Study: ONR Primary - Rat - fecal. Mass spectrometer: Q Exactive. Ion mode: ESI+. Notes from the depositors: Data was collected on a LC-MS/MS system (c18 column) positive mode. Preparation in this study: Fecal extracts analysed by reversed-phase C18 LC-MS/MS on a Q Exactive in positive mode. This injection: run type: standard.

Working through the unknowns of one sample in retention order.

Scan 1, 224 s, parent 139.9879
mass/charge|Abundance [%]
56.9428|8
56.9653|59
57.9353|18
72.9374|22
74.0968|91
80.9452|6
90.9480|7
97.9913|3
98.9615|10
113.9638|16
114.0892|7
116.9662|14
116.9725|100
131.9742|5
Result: Reads as inorganic or metal-containing ion. Confidence 0.80.

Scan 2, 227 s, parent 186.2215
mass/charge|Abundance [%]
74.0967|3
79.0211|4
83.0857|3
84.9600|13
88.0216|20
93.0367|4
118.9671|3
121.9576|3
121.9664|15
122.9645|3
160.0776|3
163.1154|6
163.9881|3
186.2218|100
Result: Ion formula probably C12H28N+.

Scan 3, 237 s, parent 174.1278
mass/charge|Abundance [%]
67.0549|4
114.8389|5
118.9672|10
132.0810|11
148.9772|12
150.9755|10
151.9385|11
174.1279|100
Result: Reads as inorganic or metal-containing ion. Confidence 0.80.

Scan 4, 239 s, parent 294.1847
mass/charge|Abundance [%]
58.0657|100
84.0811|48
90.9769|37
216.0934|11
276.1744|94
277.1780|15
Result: Precursor loses H2O to 276.1744. [M+H]+ of C20H23NO; best candidate, uncertain: E-10-Hydroxyamitriptyline, CN(C)CCC=C1c2ccccc2CC(O)c2ccccc21. Class: Dibenzocycloheptenes. Confidence 0.69.
Possible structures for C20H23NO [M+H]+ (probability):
  E-10-Hydroxyamitriptyline, CN(C)CCC=C1c2ccccc2CC(O)c2ccccc21: 0.69
  CN(C)CCCC1(O)c2ccccc2C=Cc2ccccc21: 0.07
  not listed: 0.24

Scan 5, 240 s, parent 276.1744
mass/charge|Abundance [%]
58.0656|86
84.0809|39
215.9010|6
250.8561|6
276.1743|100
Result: Ion formula probably C20H22N+. Confidence 0.81.

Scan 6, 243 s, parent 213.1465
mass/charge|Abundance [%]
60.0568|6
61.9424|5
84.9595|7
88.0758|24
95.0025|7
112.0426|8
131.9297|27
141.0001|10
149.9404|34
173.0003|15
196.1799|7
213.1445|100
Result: Reads as inorganic or metal-containing ion. This scan alone may not settle the call. Confidence 0.78.

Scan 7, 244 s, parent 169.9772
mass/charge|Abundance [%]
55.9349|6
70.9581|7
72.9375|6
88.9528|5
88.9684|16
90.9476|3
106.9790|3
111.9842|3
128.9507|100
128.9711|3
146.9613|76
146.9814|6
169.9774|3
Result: Reads as inorganic or metal-containing ion. Confidence 0.80.

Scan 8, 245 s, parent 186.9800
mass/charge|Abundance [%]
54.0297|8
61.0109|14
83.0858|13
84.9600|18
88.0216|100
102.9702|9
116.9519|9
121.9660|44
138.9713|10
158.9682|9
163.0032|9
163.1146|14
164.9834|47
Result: Reads as inorganic or metal-containing ion. This scan alone may not settle the call. Confidence 0.66.

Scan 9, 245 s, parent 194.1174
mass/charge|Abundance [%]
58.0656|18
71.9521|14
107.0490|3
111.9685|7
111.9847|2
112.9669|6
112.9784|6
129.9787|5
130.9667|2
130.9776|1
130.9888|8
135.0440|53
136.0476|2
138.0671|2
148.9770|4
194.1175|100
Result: Precursor loses C3H9N to 135.0440. Ion C11H16NO2+, likely [M]+ of C11H16NO2; structure open. Confidence 0.81.
Possible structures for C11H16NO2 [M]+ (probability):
  (4-carboxyphenyl)methyl-trimethylazanium, C[N+](C)(C)Cc1ccc(C(=O)O)cc1: 0.48
  (3-carboxyphenyl)methyl-trimethylazanium, C[N+](C)(C)Cc1cccc(C(=O)O)c1: 0.03
  not listed: 0.49

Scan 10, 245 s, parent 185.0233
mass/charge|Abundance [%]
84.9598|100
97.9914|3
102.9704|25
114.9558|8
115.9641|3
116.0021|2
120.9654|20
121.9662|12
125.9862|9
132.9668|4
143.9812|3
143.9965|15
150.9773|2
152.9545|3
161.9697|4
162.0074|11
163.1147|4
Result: Reads as inorganic or metal-containing ion. Confidence 0.80.

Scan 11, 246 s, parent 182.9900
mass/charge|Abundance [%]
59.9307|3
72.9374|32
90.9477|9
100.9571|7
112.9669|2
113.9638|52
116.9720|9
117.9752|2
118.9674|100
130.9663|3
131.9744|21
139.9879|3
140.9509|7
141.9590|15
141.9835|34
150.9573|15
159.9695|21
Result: Reads as inorganic or metal-containing ion. Confidence 0.80.

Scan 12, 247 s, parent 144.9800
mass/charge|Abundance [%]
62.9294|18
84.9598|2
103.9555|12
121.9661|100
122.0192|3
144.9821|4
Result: Reads as inorganic or metal-containing ion. This scan alone may not settle the call. Confidence 0.75.

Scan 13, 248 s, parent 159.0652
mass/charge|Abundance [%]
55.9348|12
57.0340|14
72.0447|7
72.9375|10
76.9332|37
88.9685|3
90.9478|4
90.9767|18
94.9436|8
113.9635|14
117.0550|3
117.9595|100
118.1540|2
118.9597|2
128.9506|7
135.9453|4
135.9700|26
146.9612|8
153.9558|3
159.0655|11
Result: Ion formula probably C7H11O4+. This scan alone may not settle the call. Some main peaks are unassigned, so the spectrum may be mixed.

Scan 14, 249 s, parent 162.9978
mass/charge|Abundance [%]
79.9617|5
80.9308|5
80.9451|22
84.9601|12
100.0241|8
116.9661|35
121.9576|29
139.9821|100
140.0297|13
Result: Reads as inorganic or metal-containing ion. Confidence 0.80.

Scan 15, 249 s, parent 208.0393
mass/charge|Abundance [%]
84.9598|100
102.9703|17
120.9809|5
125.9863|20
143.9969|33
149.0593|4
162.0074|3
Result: Reads as calcium adduct ion (CaC7H10N3O2+). Confidence 0.80.

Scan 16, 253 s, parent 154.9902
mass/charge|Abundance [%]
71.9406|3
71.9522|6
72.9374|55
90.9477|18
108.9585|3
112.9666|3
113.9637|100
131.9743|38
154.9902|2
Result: Reads as inorganic or metal-containing ion. Confidence 0.80.
